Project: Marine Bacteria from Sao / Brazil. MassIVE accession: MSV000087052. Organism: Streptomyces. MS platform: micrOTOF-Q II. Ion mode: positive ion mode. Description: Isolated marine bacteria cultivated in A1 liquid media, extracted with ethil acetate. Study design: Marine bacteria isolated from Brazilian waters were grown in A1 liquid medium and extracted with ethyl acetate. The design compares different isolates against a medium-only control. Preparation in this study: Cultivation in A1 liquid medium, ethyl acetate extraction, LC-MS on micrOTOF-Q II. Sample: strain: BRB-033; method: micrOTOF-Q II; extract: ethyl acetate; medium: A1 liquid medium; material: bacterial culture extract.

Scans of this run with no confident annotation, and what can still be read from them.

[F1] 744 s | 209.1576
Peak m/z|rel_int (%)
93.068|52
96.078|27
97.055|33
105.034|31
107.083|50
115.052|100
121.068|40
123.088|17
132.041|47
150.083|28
Losses from the precursor: C3H9N to 150.083. Formula: undetermined. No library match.

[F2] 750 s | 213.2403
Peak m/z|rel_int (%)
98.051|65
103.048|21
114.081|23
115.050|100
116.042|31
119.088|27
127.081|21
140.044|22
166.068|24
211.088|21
Formula: undetermined. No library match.

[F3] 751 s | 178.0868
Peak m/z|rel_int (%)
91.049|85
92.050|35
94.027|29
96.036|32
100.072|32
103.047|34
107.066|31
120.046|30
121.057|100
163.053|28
Likely formula C10H11NO2 ([M+H]+, ion C10H12NO2+). Much of the strong signal is not assigned to this ion.

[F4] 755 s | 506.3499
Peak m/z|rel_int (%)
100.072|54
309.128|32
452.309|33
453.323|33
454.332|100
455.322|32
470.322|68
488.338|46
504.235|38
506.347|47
Losses from the precursor: H2O to 488.338, 2 H2O to 470.322. Formula: undetermined. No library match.

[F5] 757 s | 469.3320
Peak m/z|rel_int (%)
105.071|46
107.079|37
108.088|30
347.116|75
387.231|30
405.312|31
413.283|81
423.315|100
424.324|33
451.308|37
Losses from the precursor: CH2O2 + H2O to 405.312. Small ions: 107.079 C3H11N2O2+. Formula: undetermined. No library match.

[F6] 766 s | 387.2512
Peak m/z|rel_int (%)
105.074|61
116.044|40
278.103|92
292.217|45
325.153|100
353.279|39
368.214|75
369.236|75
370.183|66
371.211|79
Losses from the precursor: H2O to 369.236. Formula: undetermined. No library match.

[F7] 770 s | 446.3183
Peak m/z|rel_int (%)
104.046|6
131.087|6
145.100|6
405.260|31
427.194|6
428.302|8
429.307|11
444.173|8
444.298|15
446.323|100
Losses from the precursor: H2O to 428.302. Formula: undetermined. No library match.

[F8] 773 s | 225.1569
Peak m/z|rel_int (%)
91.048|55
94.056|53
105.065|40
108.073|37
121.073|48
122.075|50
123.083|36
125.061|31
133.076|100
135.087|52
Formula: undetermined. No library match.

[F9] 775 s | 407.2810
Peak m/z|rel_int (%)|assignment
105.070|12|C8H9+
307.241|29|C23H31+ loss of CH8O5
317.224|10|C24H29+ loss of H10O5
325.252|29|C23H33O+ loss of CH6O4
335.232|23|C24H31O+ loss of H8O4
353.247|100|C24H33O2+ loss of 3 H2O
354.249|27|
371.257|41|C24H35O3+ loss of 2 H2O
372.259|10|
389.267|16|C24H37O4+ loss of H2O
Likely 3-alpha-7-beta-12-keto, CC(CCC(=O)O)C1CCC2C3C(O)CC4CC(O)CCC4(C)C3CC(=O)C12C or a close isomer (C24H38O5, [M+H]+).
Possible structures for C24H38O5 [M+H]+ (probability): 3-alpha-7-beta-12-keto, CC(CCC(=O)O)C1CCC2C3C(O)CC4CC(O)CCC4(C)C3CC(=O)C12C 0.31; 3alpha,12beta-Dihydroxy-11-oxo-5beta-cholan-24-oic Acid, CC(CCC(=O)O)C1CCC2C3CCC4CC(O)CCC4(C)C3C(=O)C(O)C12C 0.04; 3alpha,9alpha-Dihydroxy-11-oxo-5beta-cholan-24-oic Acid, CC(CCC(=O)O)C1CCC2C3CCC4CC(O)CCC4(C)C3(O)C(=O)CC12C 0.03; CC(CCC(=O)O)C1CCC2C3C(O)C(=O)C4CC(O)CCC4(C)C3CCC12C 0.03; something else 0.59

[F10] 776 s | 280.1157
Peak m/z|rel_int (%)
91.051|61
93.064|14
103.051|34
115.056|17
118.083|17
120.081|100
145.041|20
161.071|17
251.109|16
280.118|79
Ranked ion formulas (unconfirmed): C9H18N3O7+ 0.12. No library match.

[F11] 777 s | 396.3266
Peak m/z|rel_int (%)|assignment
98.094|2|C6H12N+
105.068|1|C8H9+
122.089|1|
131.084|1|C10H11+
380.295|1|C26H38NO+ loss of CH4
381.299|1|
394.299|1|
396.324|100|C27H42NO+ (precursor)
Likely formula C27H41NO ([M+H]+, ion C27H42NO+). This scan alone may not settle the call.

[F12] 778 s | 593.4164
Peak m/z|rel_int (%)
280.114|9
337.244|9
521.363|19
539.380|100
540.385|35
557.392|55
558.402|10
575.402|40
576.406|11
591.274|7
Losses from the precursor: H2O to 575.402, 2 H2O to 557.392, 3 H2O to 539.380. Formula: undetermined. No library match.

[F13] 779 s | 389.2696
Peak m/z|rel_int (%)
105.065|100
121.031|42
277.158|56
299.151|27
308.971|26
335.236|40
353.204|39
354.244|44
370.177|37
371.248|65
Ion formula probably C24H37O4+. Another ion of the same compound would help confirm this. Much of the strong signal is not assigned to this ion.

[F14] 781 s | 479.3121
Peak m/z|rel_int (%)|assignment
335.235|21|C24H31O+ loss of C2H12N2O5
351.230|20|C24H31O2+ loss of C2H12N2O4
369.239|20|
410.270|22|
428.277|39|
444.273|100|C26H38NO5+ loss of H2O + NH3
445.279|30|
446.287|76|
462.283|40|C26H40NO6+ loss of NH3
464.297|21|
Ion formula probably C26H43N2O6+.

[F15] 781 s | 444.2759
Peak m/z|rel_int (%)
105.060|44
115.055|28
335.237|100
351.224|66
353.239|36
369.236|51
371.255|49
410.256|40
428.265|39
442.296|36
Ion formula probably C26H38NO5+. Much of the strong signal is not assigned to this ion.

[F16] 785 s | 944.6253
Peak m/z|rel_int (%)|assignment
335.233|25|
410.259|21|
428.296|21|
447.298|24|
464.313|19|
465.308|62|
482.310|26|
484.264|100|
486.274|74|
928.583|31|C51H82N3O12+ loss of CH4
Likely formula C26H41NO6 ([2M+NH4]+, ion C52H86N3O12+). Likely class: Steroids and steroid derivatives. Another ion of the same compound would help confirm this.

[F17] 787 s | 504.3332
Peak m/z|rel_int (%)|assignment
100.071|24|
333.220|29|
334.230|6|
351.226|25|
450.307|9|
468.308|100|C29H42NO4+ loss of 2 H2O
469.314|16|
486.317|18|C29H44NO5+ loss of H2O
487.312|8|
504.330|10|C29H46NO6+ (precursor)
Likely formula C29H45NO6 ([M+H]+, ion C29H46NO6+).

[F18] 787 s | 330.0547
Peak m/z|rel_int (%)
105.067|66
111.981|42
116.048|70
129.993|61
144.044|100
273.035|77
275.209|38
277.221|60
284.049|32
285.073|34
Ion formula probably C15H12N3O4S+.

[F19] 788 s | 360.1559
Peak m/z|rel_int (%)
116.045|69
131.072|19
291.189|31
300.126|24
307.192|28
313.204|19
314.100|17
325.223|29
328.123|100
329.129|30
Formula: undetermined. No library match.

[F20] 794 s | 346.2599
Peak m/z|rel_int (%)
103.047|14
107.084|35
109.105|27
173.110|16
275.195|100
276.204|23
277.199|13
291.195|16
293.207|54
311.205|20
Ion formula probably C18H36NO5+. Much of the strong signal is not assigned to this ion.

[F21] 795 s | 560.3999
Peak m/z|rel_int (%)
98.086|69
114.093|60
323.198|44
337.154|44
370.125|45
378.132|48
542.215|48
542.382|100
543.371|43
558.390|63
Losses from the precursor: NH3 to 543.371, H2O to 542.382. Formula: undetermined. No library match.

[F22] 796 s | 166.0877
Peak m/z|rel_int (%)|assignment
97.945|8|
105.070|100|C8H9+ loss of CH3NO2
105.288|16|
105.539|11|
106.491|13|
149.084|24|
Likely formula C9H11NO2 ([M+H]+, ion C9H12NO2+).

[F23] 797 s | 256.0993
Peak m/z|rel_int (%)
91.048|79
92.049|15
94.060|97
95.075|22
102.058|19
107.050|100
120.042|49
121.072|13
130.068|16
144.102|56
Ion formula probably C15H14NO3+. Much of the strong signal is not assigned to this ion.

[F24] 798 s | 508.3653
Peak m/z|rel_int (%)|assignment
100.073|25|
337.252|12|
454.331|100|C29H44NO3+ loss of 3 H2O
455.333|31|
456.337|6|
472.340|21|C29H46NO4+ loss of 2 H2O
473.341|7|
490.350|9|C29H48NO5+ loss of H2O
Likely Val-CA, CC(C)C(NC(=O)CCC(C)C1CCC2C3C(O)CC4CC(O)CCC4(C)C3CC(O)C12C)C(=O)O or a close isomer (C29H49NO6, [M+H]+). Likely class: Steroids and steroid derivatives.

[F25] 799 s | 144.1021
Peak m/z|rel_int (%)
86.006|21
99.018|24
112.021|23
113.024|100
Ion formula probably C7H14NO2+. Much of the strong signal is not assigned to this ion.

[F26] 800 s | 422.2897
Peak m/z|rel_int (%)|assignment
323.232|11|C23H31O+ loss of CH9NO4
341.248|23|C23H33O2+ loss of CH7NO3
351.231|15|C24H31O2+ loss of H9NO3
369.242|36|C24H33O3+ loss of 2 H2O + NH3
385.240|15|
387.253|100|C24H35O4+ loss of H2O + NH3
388.254|34|
403.248|35|
404.247|14|
405.255|20|
Likely formula C24H36O5 ([M+NH4]+, ion C24H40NO5+). Likely class: Steroids and steroid derivatives.
Possible structures for C24H36O5 [M+NH4]+ (probability): 3a-7,12-diketo-cholanic-acid, CC(CCC(=O)O)C1CCC2C3C(=O)CC4CC(O)CCC4(C)C3CC(=O)C12C 0.14; 3alpha-Hydroxy-1,7-dioxo-5beta-cholan-24-oic Acid, CC(CCC(=O)O)C1CCC2C3C(=O)CC4CC(O)CC(=O)C4(C)C3CCC12C 0.08; something else 0.78

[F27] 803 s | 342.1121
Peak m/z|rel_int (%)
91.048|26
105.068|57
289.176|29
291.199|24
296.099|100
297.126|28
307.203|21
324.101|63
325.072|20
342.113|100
Formula: undetermined. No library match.

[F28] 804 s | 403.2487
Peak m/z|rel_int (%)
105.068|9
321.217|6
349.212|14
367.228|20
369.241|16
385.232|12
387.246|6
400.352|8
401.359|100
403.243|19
Ion formula probably C24H35O5+.

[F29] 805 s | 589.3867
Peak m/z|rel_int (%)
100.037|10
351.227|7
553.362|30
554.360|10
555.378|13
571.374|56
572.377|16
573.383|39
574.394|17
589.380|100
Losses from the precursor: H2O to 571.374, 2 H2O to 553.362. Ranked ion formulas (unconfirmed): C33H53N2O7+ 0.71. Assuming C33H53N2O7+: assigned ions: 571.374 C33H51N2O6+, 553.362 C33H49N2O5+. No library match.

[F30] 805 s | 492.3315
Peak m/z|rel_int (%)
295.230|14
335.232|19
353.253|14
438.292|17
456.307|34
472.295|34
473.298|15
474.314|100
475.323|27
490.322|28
Losses from the precursor: H2O to 474.314, 2 H2O to 456.307, 3 H2O to 438.292. Formula: undetermined. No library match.

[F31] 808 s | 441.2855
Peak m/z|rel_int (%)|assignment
323.235|20|C23H31O+ loss of CH10O6
351.230|24|C24H31O2+ loss of H10O5
369.238|97|C24H33O3+ loss of H8O4
370.250|17|
371.252|29|
386.243|24|
387.254|100|C24H35O4+ loss of 3 H2O
388.250|26|
389.269|19|
405.264|26|C24H37O5+ loss of 2 H2O
Ion formula probably C24H41O7+. Likely class: Steroids and steroid derivatives.

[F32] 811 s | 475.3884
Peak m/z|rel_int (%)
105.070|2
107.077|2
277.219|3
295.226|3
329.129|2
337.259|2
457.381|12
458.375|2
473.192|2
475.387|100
Ranked ion formulas (unconfirmed): C29H51N2O3+ 0.81. The first would be C29H50N2O3 as [M+H]+. Assuming C29H51N2O3+: fragments: 457.381 C29H49N2O2+, 295.226 C18H31O3+, 105.070 C8H9+. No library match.

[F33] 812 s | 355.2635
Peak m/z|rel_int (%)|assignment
91.048|3|
105.068|19|C8H9+
107.082|4|
117.073|4|
119.085|4|C9H11+
129.066|2|
131.083|2|C10H11+
319.233|3|
337.245|4|
355.263|100|C24H35O2+ (precursor)
Ion formula probably C24H35O2+. This scan alone may not settle the call.

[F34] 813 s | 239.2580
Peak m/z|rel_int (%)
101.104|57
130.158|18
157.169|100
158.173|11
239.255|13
Formula: undetermined. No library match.
